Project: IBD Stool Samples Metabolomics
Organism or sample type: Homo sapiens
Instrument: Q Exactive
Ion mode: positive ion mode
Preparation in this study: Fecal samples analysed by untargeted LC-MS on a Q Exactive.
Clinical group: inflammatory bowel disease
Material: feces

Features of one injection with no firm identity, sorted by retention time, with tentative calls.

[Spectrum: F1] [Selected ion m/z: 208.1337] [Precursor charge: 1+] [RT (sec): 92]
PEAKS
59.050  33
67.080  18
81.052  23
84.960  60
87.044  37
96.045  51 <C5H6NO+ (C7H12O lost)>
99.044  29
105.034  78 <C7H5O+ benzoyl>
105.070  29
115.847  23
130.952  20
135.081  21
136.076  28
145.102  26
146.060  30
147.045  25
149.060  1000 <C9H9O2+ (piece *CCOC(=O)c1ccccc1)>
150.064  97
162.056  25
163.076  39
163.111  31
164.071  34
174.986  28
177.090  20
184.970  95
190.124  54 <C12H16NO+ (H2O lost)>
192.066  28
208.134  181 <precursor>
Annotation: Likely Benzoylcholine, C[N+](C)(C)CCOC(=O)c1ccccc1 (C12H18NO2, [M]+). Likely class: Benzene and substituted derivatives.
Ranked candidates for C12H18NO2 [M]+: Benzoylcholine, C[N+](C)(C)CCOC(=O)c1ccccc1 (79%); something else (21%)

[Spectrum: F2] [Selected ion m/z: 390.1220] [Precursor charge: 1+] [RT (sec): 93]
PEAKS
57.070  45 <C4H9+>
71.086  64 <C5H11+>
86.097  17
149.024  447 <C8H5O3+>
167.034  38
175.039  26
207.066  36
251.092  1000 <C13H15O5+ (C3H9NO3S lost)>
252.095  148
253.097  11
310.165  119 <C16H24NO5+ (SO3 lost)>
311.169  17
331.049  33
390.121  19 <precursor>
Annotation: C16H24NO8S+; most likely C16H24NO8S as [M]+. No structure assigned. Likely class: Cinnamic acids and derivatives.
Ranked candidates for C16H24NO8S [M]+: COc1cc(C=CC(=O)OCC[N+](C)(C)C)cc(OC)c1OS(=O)(=O)O (in silico) (15%); something else (85%)

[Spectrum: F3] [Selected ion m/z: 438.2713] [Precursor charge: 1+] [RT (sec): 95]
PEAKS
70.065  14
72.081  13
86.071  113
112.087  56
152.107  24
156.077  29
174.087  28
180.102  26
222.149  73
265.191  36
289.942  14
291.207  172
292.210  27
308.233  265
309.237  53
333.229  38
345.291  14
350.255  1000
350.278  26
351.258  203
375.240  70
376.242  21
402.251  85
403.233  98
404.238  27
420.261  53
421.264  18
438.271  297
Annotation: Ranked ion formulas (unconfirmed): C21H36N5O5+ 0.52. If right, neutral C21H35N5O5, [M+H]+. Assuming C21H36N5O5+: fragments: 420.261 C21H34N5O4+, 403.233 C21H31N4O4+, 402.251 C21H32N5O3+, 375.240 C20H31N4O3+, 350.255 C18H32N5O2+, 308.233 C17H30N3O2+, 291.207 C17H27N2O2+, 222.149 C13H20NO2+, 112.087 C5H10N3+, 86.071 C3H8N3+.

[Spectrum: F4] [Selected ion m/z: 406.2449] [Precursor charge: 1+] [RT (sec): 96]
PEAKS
62.968  16
70.065  52 <C4H8N+>
72.081  33 <C4H10N+>
84.044  22 <C4H6NO+>
86.097  42 <C5H12N+>
112.122  21
124.087  38 <C6H10N3+>
126.066  78 <C5H8N3O+>
135.143  19
139.076  76 <C8H11O2+>
152.082  98 <C7H10N3O+>
168.102  27 <C9H14NO2+>
174.112  20
189.894  16
233.092  23 <C12H13N2O3+ (C8H19N3O lost)>
238.144  83 <C13H20NO3+ (C7H12N4O lost)>
250.945  20
281.186  70 <C15H25N2O3+ (C5H7N3O lost)>
282.189  22
305.009  19
307.201  117 <C17H27N2O3+ (C3H5N3O lost)>
349.224  29 <C18H29N4O3+ (C2H3NO lost)>
372.713  20
406.245  1000 <precursor>
Annotation: C20H32N5O4+; most likely C20H31N5O4 as [M+H]+. No structure assigned.

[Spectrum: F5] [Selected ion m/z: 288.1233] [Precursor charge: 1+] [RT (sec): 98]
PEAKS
70.065  53 <C4H8N+>
72.081  34 <C4H10N+>
84.044  37 <C4H6NO+>
84.081  29 <C5H10N+>
85.029  28 <C4H5O2+>
86.096  66 <C5H12N+>
90.977  81
91.890  43
94.117  27
96.894  26
102.055  28 <C4H8NO2+ (C12H10O2 lost)>
116.071  49 <C5H10NO2+ (C11H8O2 lost)>
129.054  27 <C6H9O3+ (C10H9NO lost)>
147.044  68 <C9H7O2+ (C7H11NO2 lost)>
157.134  41
201.055  78 <C12H9O3+ (C4H9NO lost)>
208.883  60
217.263  29
220.935  34
226.893  58
227.001  50
243.065  127 <C14H11O4+ (C2H7N lost)>
246.904  31
258.076  29 <C14H12NO4+ (C2H6 lost)>
261.076  55
264.873  45
273.100  202 <C15H15NO4+•>
288.123  1000 <precursor>
Annotation: Ion formula probably C16H18NO4+.

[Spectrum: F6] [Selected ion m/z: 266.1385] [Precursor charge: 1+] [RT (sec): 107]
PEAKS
57.070  34
67.055  29
69.070  29
80.050  28
81.070  24
85.028  26
86.097  37
91.890  21
95.049  23
95.086  38
105.070  21
107.049  38
111.044  37
120.081  43 <C8H10N+ (C6H10O4 lost)>
123.045  22
135.081  30
161.096  24
163.039  98 <C9H7O3+ (C5H13NO lost)>
165.091  27
175.076  22
187.112  29
201.128  23
203.107  32
207.066  1000 <C11H11O4+ (C3H9N lost)>
208.069  130
221.129  84
247.133  23
266.138  113 <precursor>
Annotation: C14H20NO4+; most likely C14H20NO4 as [M]+. No structure assigned.
Ranked candidates for C14H20NO4 [M]+: Caffeoylcholine, C[N+](C)(C)CCOC(=O)C=Cc1ccc(O)c(O)c1 (31%); something else (69%)

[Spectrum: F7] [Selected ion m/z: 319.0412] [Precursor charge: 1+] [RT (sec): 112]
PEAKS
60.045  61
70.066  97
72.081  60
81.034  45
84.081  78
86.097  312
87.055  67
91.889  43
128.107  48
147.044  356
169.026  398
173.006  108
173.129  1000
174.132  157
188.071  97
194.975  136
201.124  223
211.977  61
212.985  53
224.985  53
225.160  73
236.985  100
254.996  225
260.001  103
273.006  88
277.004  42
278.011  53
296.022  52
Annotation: Fragments with one fitting formula: 87.055 C3H7N2O+, 86.097 C5H12N+, 84.081 C5H10N+, 72.081 C4H10N+, 70.066 C4H8N+, 60.045 C2H6NO+.

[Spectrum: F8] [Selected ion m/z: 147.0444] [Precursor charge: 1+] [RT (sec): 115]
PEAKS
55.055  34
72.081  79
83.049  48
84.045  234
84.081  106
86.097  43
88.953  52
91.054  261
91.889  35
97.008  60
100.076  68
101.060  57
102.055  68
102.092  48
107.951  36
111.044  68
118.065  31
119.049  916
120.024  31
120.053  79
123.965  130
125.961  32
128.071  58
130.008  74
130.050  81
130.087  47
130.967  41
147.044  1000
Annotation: Mass differences fit CO to 119.049. Fragments with one fitting formula: 100.076 C5H10NO+, 91.054 C7H7+, 84.081 C5H10N+, 84.045 C4H6NO+, 83.049 C5H7O+, 72.081 C4H10N+.

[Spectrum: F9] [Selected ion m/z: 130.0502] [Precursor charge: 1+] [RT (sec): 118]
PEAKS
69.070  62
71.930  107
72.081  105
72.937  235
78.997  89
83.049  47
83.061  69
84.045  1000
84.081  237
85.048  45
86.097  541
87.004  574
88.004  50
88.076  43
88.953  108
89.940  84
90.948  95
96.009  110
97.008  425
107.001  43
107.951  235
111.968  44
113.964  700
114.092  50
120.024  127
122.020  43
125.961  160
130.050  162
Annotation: C5H8NO3+; most likely C5H7NO3 as [M+H]+. No structure assigned. Some main peaks are unassigned, so the spectrum may be mixed.

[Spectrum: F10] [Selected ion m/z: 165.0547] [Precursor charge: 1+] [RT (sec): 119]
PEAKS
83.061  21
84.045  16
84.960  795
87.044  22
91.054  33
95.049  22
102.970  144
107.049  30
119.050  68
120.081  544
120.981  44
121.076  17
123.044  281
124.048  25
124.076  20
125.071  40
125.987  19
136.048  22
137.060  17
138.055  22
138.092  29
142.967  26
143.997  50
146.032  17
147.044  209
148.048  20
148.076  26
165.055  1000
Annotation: Mass differences fit H2O to 147.044, C2H2O to 123.044. Fragments with one fitting formula: 123.044 C7H7O2+.

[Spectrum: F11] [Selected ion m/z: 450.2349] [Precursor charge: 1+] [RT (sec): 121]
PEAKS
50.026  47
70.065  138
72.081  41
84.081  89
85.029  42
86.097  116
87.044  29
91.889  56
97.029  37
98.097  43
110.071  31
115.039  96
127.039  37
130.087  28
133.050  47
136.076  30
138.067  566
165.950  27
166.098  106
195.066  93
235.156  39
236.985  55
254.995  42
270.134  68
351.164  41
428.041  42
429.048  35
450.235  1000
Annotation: Fragments with one fitting formula: 166.098 C8H12N3O+, 138.067 C6H8N3O+, 136.076 C8H10NO+, 133.050 C5H9O4+, 127.039 C6H7O3+, 115.039 C5H7O3+, 110.071 C5H8N3+, 98.097 C6H12N+, 97.029 C5H5O2+, 87.044 C4H7O2+, 86.097 C5H12N+, 85.029 C4H5O2+, 84.081 C5H10N+, 72.081 C4H10N+, 70.065 C4H8N+. Ranked ion formulas (unconfirmed): C21H32N5O6+ 0.15.

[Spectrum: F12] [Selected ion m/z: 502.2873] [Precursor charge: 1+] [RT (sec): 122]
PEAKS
70.065  1000 <C4H8N+>
72.081  234 <C4H10N+>
74.060  196 <C3H8NO+>
84.044  82 <C4H6NO+>
84.081  51 <C5H10N+>
86.097  652 <C5H12N+>
110.072  107 <C5H8N3+>
115.087  255 <C5H11N2O+>
116.071  76 <C5H10NO2+>
157.097  82 <C7H13N2O2+>
163.039  87 <C9H7O3+>
171.113  200 <C8H15N2O2+>
173.129  162 <C8H17N2O2+>
183.113  51 <C9H15N2O2+>
183.150  126 <C10H19N2O+>
185.093  153 <C8H13N2O3+>
187.108  80 <C8H15N2O3+>
199.108  158 <C9H15N2O3+>
201.124  103 <C9H17N2O3+>
215.139  62 <C10H19N2O3+>
229.155  204 <C11H21N2O3+>
231.098  222 <C9H15N2O5+>
268.129  127 <C12H18N3O4+>
286.139  48
312.192  116 <C15H26N3O4+ (C7H14N2O4 lost)>
367.198  61 <C17H27N4O5+ (C5H13NO3 lost)>
484.277  48 <C22H38N5O7+ (H2O lost)>
502.288  88 <precursor>
Annotation: Ion formula probably C22H40N5O8+.

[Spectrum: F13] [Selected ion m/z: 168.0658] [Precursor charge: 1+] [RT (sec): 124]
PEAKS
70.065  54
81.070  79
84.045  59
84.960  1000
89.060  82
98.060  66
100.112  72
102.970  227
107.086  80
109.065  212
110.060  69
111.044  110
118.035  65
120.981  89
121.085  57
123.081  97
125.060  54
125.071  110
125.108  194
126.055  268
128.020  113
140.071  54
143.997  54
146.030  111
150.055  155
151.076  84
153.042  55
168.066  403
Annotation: C8H10NO3+; most likely C8H9NO3 as [M+H]+. No structure assigned. Some main peaks are unassigned, so the spectrum may be mixed.

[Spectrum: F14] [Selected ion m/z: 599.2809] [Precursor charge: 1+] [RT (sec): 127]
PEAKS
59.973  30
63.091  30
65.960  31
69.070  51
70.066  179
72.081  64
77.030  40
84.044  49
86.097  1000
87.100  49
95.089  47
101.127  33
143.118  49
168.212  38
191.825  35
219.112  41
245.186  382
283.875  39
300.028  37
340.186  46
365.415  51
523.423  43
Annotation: Fragments with one fitting formula: 86.097 C5H12N+, 72.081 C4H10N+, 70.066 C4H8N+, 69.070 C5H9+. Ranked ion formulas (unconfirmed): C28H43N2O12+ 0.18.

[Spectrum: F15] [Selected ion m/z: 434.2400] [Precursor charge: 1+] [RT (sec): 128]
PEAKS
70.065  71 <C4H8N+>
72.081  42 <C4H10N+>
84.044  16
84.081  15
86.097  119 <C5H12N+>
98.097  42 <C6H12N+>
102.055  14
110.072  12
120.066  15
120.081  13
122.072  769 <C6H8N3+>
123.075  55
127.087  12
129.102  16
138.067  29
145.029  13
148.087  54 <C8H10N3+>
150.103  86 <C8H12N3+>
159.092  15
163.039  228 <C9H7O3+>
164.042  15
198.076  26
199.061  14
219.161  14
242.996  29
270.134  30
313.176  19
434.240  1000 <precursor>
Annotation: Ion formula probably C21H32N5O5+. Likely class: Diazinanes.

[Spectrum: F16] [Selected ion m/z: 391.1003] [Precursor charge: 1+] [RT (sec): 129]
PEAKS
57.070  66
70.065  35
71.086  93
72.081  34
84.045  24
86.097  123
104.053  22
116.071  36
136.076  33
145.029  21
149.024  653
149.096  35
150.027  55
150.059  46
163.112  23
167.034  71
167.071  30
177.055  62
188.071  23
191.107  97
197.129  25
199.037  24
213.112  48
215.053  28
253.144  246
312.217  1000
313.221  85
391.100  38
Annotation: Fragments with one fitting formula: 86.097 C5H12N+, 71.086 C5H11+, 57.070 C4H9+.

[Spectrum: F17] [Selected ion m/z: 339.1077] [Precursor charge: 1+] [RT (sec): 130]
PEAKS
70.065  45
72.081  20
84.045  14
84.081  55
85.029  12
86.097  66
96.045  17
97.029  10
109.029  12
110.071  14
111.044  18
116.071  17
120.081  22
129.103  17
130.065  13
136.076  16
145.029  120 <C9H5O2+ (C7H14O6 lost)>
147.044  23
166.087  10
177.055  1000 <C10H9O3+ (C6H10O5 lost)>
178.058  103
209.093  10
231.746  10
241.117  15
293.046  11
339.104  10
Annotation: Ion formula probably C16H19O8+. The call may need more than this one scan.

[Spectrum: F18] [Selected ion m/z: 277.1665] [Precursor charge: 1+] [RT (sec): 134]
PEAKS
70.065  154 <C4H8N+>
72.081  89 <C4H10N+>
84.044  63 <C4H6NO+ (C10H15N3O lost)>
84.081  326 <C5H10N+ (C9H11N3O2 lost)>
86.097  165 <C5H12N+ (C9H9N3O2 lost)>
105.070  51 <C8H9+ (C6H12N4O2 lost)>
114.103  300 <C5H12N3+ (C9H9NO2 lost)>
115.087  81 <C5H11N2O+ (C9H10N2O lost)>
120.081  273 <C8H10N+ (C6H11N3O2 lost)>
125.024  69
129.103  48 <C6H13N2O+ (C8H8N2O lost)>
145.029  94 <C9H5O2+ (C5H16N4 lost)>
147.044  1000 <C9H7O2+ (C5H14N4 lost)>
148.048  82
160.076  71 <C10H10NO+ (C4H11N3O lost)>
163.039  53
166.087  59 <C9H12NO2+ (C5H9N3 lost)>
177.055  719
217.134  118 <C13H17N2O+ (CH4N2O lost)>
218.081  51
218.118  109 <C13H16NO2+ (CH5N3 lost)>
231.112  139
232.097  64
232.116  53
233.165  59
259.108  99
260.140  214 <C14H18N3O2+ (NH3 lost)>
277.167  763 <precursor>
Annotation: Likely Coumaroyl agmatine, NC(N)=NCCCCNC(=O)C=Cc1ccc(O)cc1 or a close isomer (C14H20N4O2, [M+H]+). Likely class: Cinnamic acids and derivatives.
Ranked candidates for C14H20N4O2 [M+H]+: Coumaroyl agmatine, NC(N)=NCCCCNC(=O)C=Cc1ccc(O)cc1 (46%); something else (54%)

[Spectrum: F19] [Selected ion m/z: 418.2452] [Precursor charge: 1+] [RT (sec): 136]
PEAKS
55.055  115 <C4H7+>
70.066  705 <C4H8N+>
72.081  511 <C4H10N+>
84.081  154 <C5H10N+>
85.029  247 <C4H5O2+>
86.097  1000 <C5H12N+>
87.044  106 <C4H7O2+>
87.056  111 <C3H7N2O+>
89.060  563
91.054  103 <C7H7+>
91.889  107
97.029  142 <C5H5O2+>
101.060  137 <C5H9O2+>
110.072  158 <C5H8N3+>
111.044  118 <C6H7O2+>
115.039  185 <C5H7O3+>
116.071  204 <C5H10NO2+>
120.081  487 <C8H10N+>
122.072  506 <C6H8N3+>
129.055  149 <C6H9O3+>
129.103  111 <C6H13N2O+>
133.050  135
133.086  362
145.086  102 <C7H13O3+>
173.093  216 <C7H13N2O3+>
201.113  244
215.139  105 <C10H19N2O3+>
418.246  595 <precursor>
Annotation: [M+H]+ of C21H31N5O4; a weak lead is O=C1C(O)C2(CCCC2)C(O)C(=O)N1CCCCN1CCN(c2ncccn2)CC1 or something close to it. This scan alone may not settle the call.
Ranked candidates for C21H31N5O4 [M+H]+: O=C1C(O)C2(CCCC2)C(O)C(=O)N1CCCCN1CCN(c2ncccn2)CC1 (6%); O=C1CC2(CCC(O)C2)C(O)C(=O)N1CCCCN1CCN(c2ncccn2)CC1 (5%); something else (89%)
